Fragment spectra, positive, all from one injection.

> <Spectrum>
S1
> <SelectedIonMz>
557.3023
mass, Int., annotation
331.2833, 2.2, 
315.2807, 2.9, 
314.2766, 18.6, 
313.2736, 100.0, C19H37O3+
258.2506, 2.2, 
257.2485, 16.8, C16H33O2+
240.2407, 9.7, 
239.2373, 60.6, C16H31O+
221.2273, 5.8, C16H29+
191.0010, 6.0, C6H7O5S+
184.0731, 3.3, 
137.1338, 4.6, 
127.0401, 2.0, 
123.1173, 6.1, C9H15+
109.1011, 8.5, C8H13+
109.0276, 2.9, 
97.1012, 2.0, 
95.0862, 8.2, C7H11+
END
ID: Tentatively the lipid SQMG 16:0 (C25H48O11S, [M+H]+). Estimated probability 0.66. RT 6.7 min.

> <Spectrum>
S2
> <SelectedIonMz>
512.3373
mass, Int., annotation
512.3314, 13.8, C24H51NO8P+ (precursor)
495.3223, 3.0, 
494.3199, 4.3, 
470.1384, 3.0, 
437.0995, 3.0, 
378.3501, 3.3, 
363.1728, 2.9, 
345.0347, 3.2, 
329.2607, 3.6, 
295.9690, 2.7, 
277.2169, 3.1, 
270.9644, 3.4, 
262.8828, 2.8, 
258.1092, 8.3, C8H21NO6P+
233.0112, 3.4, 
227.0559, 2.7, 
184.0738, 100.0, C5H15NO4P+
181.0334, 2.8, 
175.1500, 3.7, 
124.9967, 7.8, 
104.1088, 15.8, 
END
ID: Tentatively the lipid LPC 16:0;O (C24H50NO8P, [M+H]+). A better scan would help confirm this. Estimated probability 0.78. RT 6.0 min.

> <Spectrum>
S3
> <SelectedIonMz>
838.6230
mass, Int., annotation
838.6190, 100.0, C51H84NO8+ (precursor)
822.6144, 1.0, 
821.6115, 2.3, 
820.6116, 5.5, C51H82NO7+ loss of H2O
696.5004, 0.9, 
695.4898, 1.6, C43H67O7+
416.3485, 0.7, 
398.3380, 1.2, 
387.2521, 0.8, C24H35O4+
369.2424, 1.0, C24H33O3+
273.2258, 1.1, 
261.2213, 3.2, C18H29O+
257.2251, 1.1, 
256.2133, 2.8, 
255.2110, 13.9, C19H27+
173.1326, 1.1, C13H17+
162.1350, 0.7, 
161.1337, 3.6, 
159.1174, 1.8, C12H15+
147.1160, 0.9, C11H15+
145.1010, 0.8, C11H13+
114.0901, 2.9, 
END
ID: Tentative composition C51H84NO8+. Estimated probability 0.53. RT 6.9 min.
Ranked candidates for C51H83NO8 [M+H]+: CCC=CCC=CCC=CCCCCCCCC(=O)OCC1OC(OC2CCC3(C)C(CCC4C3CCC3(C)C4CC4OC5(CCC(C)CN5)C(C)C43)C2)C(O)C(O)C1O (in silico) 12% | other 88%

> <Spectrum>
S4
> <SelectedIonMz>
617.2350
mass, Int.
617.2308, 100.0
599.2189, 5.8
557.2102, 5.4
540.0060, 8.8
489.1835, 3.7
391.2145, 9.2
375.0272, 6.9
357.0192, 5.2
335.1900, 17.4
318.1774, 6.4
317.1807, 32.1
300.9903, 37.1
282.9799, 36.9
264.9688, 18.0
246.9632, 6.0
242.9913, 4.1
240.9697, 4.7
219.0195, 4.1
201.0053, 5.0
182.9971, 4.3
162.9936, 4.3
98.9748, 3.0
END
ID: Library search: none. Formula candidates: C26H41N4O9S2+, score 0.13. Neutral losses: C2H4O2 to 557.2102. RT 5.7 min.

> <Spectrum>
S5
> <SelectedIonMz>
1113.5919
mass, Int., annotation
561.2665, 2.0, 
540.2985, 2.4, 
539.2876, 14.3, 
465.2524, 4.1, C22H41O8S+
332.2917, 10.3, 
331.2840, 43.7, C19H39O4+
314.2751, 16.1, 
313.2742, 100.0, C19H37O3+
257.2496, 7.6, 
241.2433, 2.5, 
240.2417, 12.7, 
239.2378, 59.3, C16H31O+
221.2284, 2.3, 
109.1010, 3.0, 
97.1019, 2.8, 
95.0864, 3.5, 
END
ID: Ion C50H97O22S2+, likely [2M+H]+ of C25H48O11S; structure open. Another ion of the same compound would help confirm this. Estimated probability 0.70. RT 6.7 min.

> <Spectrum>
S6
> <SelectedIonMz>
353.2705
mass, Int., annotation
261.2217, 100.0, C18H29O+ loss of C3H8O3
243.2087, 30.8, 
187.1483, 26.6, C14H19+
173.1328, 37.0, C13H17+
161.1334, 24.2, C12H17+
159.1174, 24.7, C12H15+
149.1324, 44.7, C11H17+
147.1183, 20.9, 
145.1004, 57.0, C11H13+
135.1154, 54.8, 
133.1019, 28.0, C10H13+
131.0850, 58.1, C10H11+
123.1170, 19.8, C9H15+
121.1018, 44.0, C9H13+
119.0856, 36.1, C9H11+
117.0691, 21.2, C9H9+
109.1012, 64.7, C8H13+
107.0864, 62.8, C8H11+
105.0703, 30.8, C8H9+
95.0858, 49.7, C7H11+
93.0706, 43.9, C7H9+
91.0561, 39.6, 
END
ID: Ion C21H37O4+, likely [M+H]+ of C21H36O4; structure open. Estimated probability 0.84. RT 6.5 min.

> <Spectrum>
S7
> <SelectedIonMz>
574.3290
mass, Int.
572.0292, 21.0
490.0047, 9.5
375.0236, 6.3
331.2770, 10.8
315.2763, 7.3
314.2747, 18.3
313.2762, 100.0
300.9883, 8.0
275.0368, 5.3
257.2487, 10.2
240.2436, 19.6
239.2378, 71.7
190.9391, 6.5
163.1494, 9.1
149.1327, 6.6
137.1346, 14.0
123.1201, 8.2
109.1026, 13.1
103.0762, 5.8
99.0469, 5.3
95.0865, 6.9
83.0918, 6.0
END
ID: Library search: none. No formula scored well. Fragments with one fitting formula: 149.1327 C11H17+, 103.0762 C5H11O2+, 95.0865 C7H11+. RT 6.7 min.

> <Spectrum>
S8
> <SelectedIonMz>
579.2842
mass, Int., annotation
579.2856, 7.0, C25H48NaO11S+ (precursor)
481.3096, 3.2, 
395.2775, 2.5, 
355.2772, 3.0, 
354.2708, 19.3, 
353.2691, 100.0, C21H37O4+
342.0570, 2.5, 
341.0551, 3.9, 
249.0068, 13.4, C8H9O7S+
230.9952, 10.0, C8H7O6S+
212.9816, 2.0, 
184.0744, 3.8, 
149.0230, 4.3, C8H5O3+
146.9766, 2.1, 
END
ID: Tentatively the lipid SQMG 16:0 (C25H48O11S, [M+Na]+). Estimated probability 0.60. RT 6.7 min.

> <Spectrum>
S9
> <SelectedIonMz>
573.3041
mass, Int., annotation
335.0771, 2.1, 
317.0627, 2.1, 
315.2824, 3.8, 
314.2768, 26.2, 
313.2737, 100.0, C19H37O3+
261.0375, 6.2, C6H14O9P+
239.2373, 6.0, C16H31O+
184.0714, 3.4, 
173.0206, 4.0, C3H10O6P+
155.0110, 15.1, C3H8O5P+
98.9845, 5.0, H4O4P+
95.0840, 2.5, 
END
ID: Probably LPI 16:0, C25H49O12P, as [M+H]+. Estimated probability 0.90. RT 6.4 min.

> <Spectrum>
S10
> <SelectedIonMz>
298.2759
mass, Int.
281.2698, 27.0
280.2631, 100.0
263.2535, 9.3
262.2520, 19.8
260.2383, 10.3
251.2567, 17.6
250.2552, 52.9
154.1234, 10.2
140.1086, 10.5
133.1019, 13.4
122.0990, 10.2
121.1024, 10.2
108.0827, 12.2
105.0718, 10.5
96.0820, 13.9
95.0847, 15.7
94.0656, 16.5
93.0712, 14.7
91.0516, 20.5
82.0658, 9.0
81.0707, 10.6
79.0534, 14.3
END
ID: Composition C18H36NO2+; not identified further. RT 5.9 min.

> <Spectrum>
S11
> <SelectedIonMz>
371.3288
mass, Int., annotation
355.9593, 4.6, 
353.9651, 3.0, 
320.9956, 2.5, 
309.9613, 3.0, 
292.9414, 2.9, 
291.9341, 3.3, 
290.9860, 2.5, 
288.9331, 2.7, 
271.9276, 3.3, 
270.9842, 2.6, 
270.2759, 2.5, 
269.2691, 11.5, 
268.2644, 100.0, C17H34NO+
248.8989, 2.9, 
247.9323, 6.9, 
245.9390, 2.6, 
211.2113, 2.8, 
145.0176, 2.7, 
140.0119, 2.6, 
137.1329, 2.6, 
109.1004, 6.8, C8H13+
100.9722, 5.8, 
END
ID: Composition C21H43N2O3+; not identified further. A better scan would help confirm this. Estimated probability 0.96. RT 5.7 min.

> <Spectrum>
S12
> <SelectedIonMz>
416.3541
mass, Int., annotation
416.3532, 100.0, C27H46NO2+ (precursor)
399.3432, 8.4, 
398.3424, 20.6, C27H44NO+ loss of H2O
274.2273, 5.2, 
273.2207, 23.3, C19H29O+
256.2119, 8.1, 
255.2096, 26.7, C19H27+
185.1361, 2.1, 
175.1505, 3.3, 
173.1300, 4.1, 
163.1146, 3.6, 
162.1366, 4.0, 
161.1335, 29.6, C12H17+
159.1172, 3.5, C12H15+
149.0955, 2.3, C10H13O+
147.1190, 4.3, 
145.1016, 3.2, C11H13+
135.1184, 3.9, 
124.1141, 2.4, 
119.0866, 3.5, C9H11+
114.0929, 2.8, 
107.0840, 2.3, 
END
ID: [M+H]+ of C27H45NO2; best candidate, uncertain: Tomatidine, CC1CCC2(NC1)OC1CC3C4CCC5CC(O)CCC5(C)C4CCC3(C)C1C2C. Class: Steroids and steroid derivatives. A better scan would help confirm this. Estimated probability 0.52. RT 6.9 min.
Ranked candidates for C27H45NO2 [M+H]+: Tomatidine, CC1CCC2(NC1)OC1CC3C4CCC5CC(O)CCC5(C)C4CCC3(C)C1C2C 52% | C=C(CN)CCC1OC2CC3C4CCC5CC(O)CCC5(C)C4CCC3(C)C2C1C 6% | Teinemine, CC1CCC(C(C)C2C(O)CC3C4CC=C5CC(O)CCC5(C)C4CCC32C)NC1 4% | other 38%

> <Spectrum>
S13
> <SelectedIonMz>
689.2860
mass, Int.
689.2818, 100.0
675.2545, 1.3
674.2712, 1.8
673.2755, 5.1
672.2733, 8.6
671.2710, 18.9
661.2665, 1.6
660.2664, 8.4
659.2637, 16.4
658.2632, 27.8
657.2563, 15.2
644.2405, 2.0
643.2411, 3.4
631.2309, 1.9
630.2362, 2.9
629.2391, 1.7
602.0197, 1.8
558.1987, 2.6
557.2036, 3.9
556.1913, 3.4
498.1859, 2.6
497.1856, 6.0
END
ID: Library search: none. No formula scored well. Neutral losses: H2O to 671.2710, CH4O to 657.2563, C2H6O to 643.2411. RT 5.5 min.

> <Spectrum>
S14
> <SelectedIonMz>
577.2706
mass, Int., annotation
479.2876, 6.7, C23H43O10+ loss of C2H3NaOS
458.1722, 5.0, 
393.2582, 10.4, 
353.2591, 6.9, 
352.2532, 20.8, 
351.2492, 100.0, C19H36NaO4+
351.1638, 5.6, 
343.0551, 6.3, 
339.2266, 6.7, 
323.0557, 5.3, 
261.2229, 22.2, C18H29O+
253.1828, 6.6, 
249.0046, 11.2, 
240.1026, 5.7, 
230.9949, 20.6, 
212.9724, 5.6, 
194.1158, 5.6, 
159.0094, 6.3, C4H8NaO3S+
149.1333, 7.1, C11H17+
149.0231, 9.5, C8H5O3+
131.0884, 5.2, C7H15S+
127.9670, 5.4, 
END
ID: Tentatively the lipid SQMG 16:1 (C25H46O11S, [M+Na]+). Another ion of the same compound would help confirm this. Estimated probability 0.53. RT 5.9 min.

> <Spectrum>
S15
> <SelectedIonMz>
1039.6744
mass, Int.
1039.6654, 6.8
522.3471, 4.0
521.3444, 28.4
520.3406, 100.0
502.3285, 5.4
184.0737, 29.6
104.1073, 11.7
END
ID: Tentative composition C52H101N2O14P2+. Much of the strong signal is not assigned to this ion. RT 6.6 min.

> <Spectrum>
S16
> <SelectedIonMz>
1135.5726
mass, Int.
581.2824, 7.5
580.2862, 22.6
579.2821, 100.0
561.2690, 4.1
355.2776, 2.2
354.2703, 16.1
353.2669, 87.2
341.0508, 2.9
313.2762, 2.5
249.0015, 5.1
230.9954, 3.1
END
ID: Tentative composition C50H96NaO22S2+. Much of the strong signal is not assigned to this ion. RT 6.7 min.

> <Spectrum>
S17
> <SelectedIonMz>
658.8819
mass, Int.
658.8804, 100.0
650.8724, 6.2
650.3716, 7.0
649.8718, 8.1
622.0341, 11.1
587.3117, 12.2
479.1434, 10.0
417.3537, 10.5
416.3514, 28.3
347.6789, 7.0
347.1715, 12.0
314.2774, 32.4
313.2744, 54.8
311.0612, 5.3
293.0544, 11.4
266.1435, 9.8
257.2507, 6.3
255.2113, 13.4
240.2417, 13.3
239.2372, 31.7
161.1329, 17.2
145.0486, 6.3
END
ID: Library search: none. No formula scored well. Fragments with one fitting formula: 161.1329 C12H17+. RT 6.9 min.

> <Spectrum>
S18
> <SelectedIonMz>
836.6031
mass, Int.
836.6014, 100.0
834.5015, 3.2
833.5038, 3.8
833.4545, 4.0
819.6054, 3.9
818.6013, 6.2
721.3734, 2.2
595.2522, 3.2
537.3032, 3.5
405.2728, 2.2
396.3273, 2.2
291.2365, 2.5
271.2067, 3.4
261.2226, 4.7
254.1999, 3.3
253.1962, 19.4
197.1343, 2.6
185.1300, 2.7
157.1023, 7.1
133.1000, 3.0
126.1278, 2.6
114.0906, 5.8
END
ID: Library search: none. No formula scored well. Fragments with one fitting formula: 126.1278 C8H16N+. RT 6.8 min.

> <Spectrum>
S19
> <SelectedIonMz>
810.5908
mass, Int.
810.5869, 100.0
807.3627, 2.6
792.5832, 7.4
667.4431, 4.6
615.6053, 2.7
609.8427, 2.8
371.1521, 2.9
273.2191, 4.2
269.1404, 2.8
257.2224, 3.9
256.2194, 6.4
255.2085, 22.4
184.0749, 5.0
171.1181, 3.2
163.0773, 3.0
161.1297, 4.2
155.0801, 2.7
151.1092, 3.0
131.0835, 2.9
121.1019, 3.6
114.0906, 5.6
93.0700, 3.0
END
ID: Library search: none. No formula scored well. Fragments with one fitting formula: 121.1019 C9H13+, 93.0700 C7H9+. RT 6.2 min.

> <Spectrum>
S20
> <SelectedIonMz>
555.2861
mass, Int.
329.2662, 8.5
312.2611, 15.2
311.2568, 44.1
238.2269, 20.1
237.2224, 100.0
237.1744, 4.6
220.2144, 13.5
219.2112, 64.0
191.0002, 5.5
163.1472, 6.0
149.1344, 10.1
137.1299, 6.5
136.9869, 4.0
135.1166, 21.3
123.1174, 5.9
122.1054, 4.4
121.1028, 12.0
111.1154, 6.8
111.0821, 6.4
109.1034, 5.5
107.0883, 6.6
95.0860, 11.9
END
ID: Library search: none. No formula scored well. Fragments with one fitting formula: 135.1166 C10H15+, 123.1174 C9H15+, 95.0860 C7H11+. RT 5.9 min.

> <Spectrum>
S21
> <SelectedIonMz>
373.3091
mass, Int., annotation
373.3048, 6.0, C20H41N2O4+ (precursor)
333.0078, 6.3, 
332.9611, 5.8, 
331.9577, 7.3, 
317.1090, 6.5, 
316.9455, 7.4, 
313.9806, 6.3, 
313.9448, 8.2, 
311.9500, 6.1, 
300.9828, 6.0, 
287.9444, 6.1, 
280.9745, 10.6, 
270.0320, 5.9, 
269.9373, 8.8, 
255.2517, 25.8, 
254.2480, 100.0, C16H32NO+
252.9235, 7.0, 
247.9373, 21.9, 
245.9424, 5.8, 
212.9170, 7.9, 
159.9625, 7.1, 
146.0861, 6.1, 
END
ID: Ion C20H41N2O4+, likely [M+H]+ of C20H40N2O4; structure open. Estimated probability 0.75. RT 5.5 min.
Ranked candidates for C20H40N2O4 [M+H]+: CCCCCCCCCCCCCC(=O)NCCN(CCO)CC(=O)O 38% | other 62%

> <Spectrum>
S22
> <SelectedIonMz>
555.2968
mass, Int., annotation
553.2505, 8.0, 
461.2035, 3.4, 
393.9602, 4.0, 
393.2398, 3.8, 
367.1801, 3.3, 
317.0624, 4.5, C9H18O10P+
314.2808, 11.9, 
313.2742, 39.2, C19H37O3+
293.2240, 3.3, 
257.2444, 4.1, 
243.0314, 4.2, 
239.2347, 11.8, 
237.1437, 3.6, 
198.9781, 9.5, 
198.9594, 3.3, 
184.0740, 7.3, 
156.0129, 3.8, 
155.0109, 100.0, C3H8O5P+
149.0978, 4.5, 
123.1199, 5.4, 
109.0265, 4.8, 
98.9841, 14.4, H4O4P+
END
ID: Probably LPI 16:0, C25H49O12P, as [M+H-H2O]+. Estimated probability 0.71. RT 6.4 min.

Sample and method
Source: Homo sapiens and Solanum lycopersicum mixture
Acquired on: maXis
Preparation in this study: Extraction in 70/30 MeOH/water, Oasis HLB SPE, resuspension with amitriptyline internal standard. UHPLC on Kinetex C18 or C18 polar columns, Maxis II qTOF, positive mode, triplicate injections.
Extract: 70/30 methanol/water, SPE Oasis HLB
Serum percent: 25
Material: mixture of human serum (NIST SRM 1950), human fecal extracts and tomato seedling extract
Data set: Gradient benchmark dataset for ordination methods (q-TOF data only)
